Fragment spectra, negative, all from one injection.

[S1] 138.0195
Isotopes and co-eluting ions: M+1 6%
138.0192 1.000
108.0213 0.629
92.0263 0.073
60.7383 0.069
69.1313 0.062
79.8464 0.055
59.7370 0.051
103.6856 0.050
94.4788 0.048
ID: Tentatively 4-Nitrophenol, O=[N+]([O-])c1ccc(O)cc1 (C6H5NO3, [M-H]-). Elutes at 585 s. CE 35.

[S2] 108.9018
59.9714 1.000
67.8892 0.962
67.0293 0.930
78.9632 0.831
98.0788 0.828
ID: Likely inorganic or metal-containing ion. Elutes at 585 s. CE 35.

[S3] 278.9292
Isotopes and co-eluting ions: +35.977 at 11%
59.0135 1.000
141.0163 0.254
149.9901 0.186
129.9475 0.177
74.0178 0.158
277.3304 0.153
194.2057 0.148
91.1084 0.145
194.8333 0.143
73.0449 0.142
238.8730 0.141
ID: Probably not a sample metabolite as such: salt cluster ion, C4H6O8ClNaK-. This scan alone may not settle the call. Elutes at 584 s. CE 35.

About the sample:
Source: Vibrio cholerae
Instrument: Thermo Fusion Orbitrap
Study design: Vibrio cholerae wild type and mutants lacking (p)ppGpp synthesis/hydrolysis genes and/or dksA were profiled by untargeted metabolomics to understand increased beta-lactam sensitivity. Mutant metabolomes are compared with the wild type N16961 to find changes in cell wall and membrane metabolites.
Material: bacterial cells
Strain: N16961 background
Method: hilic neg
Sample: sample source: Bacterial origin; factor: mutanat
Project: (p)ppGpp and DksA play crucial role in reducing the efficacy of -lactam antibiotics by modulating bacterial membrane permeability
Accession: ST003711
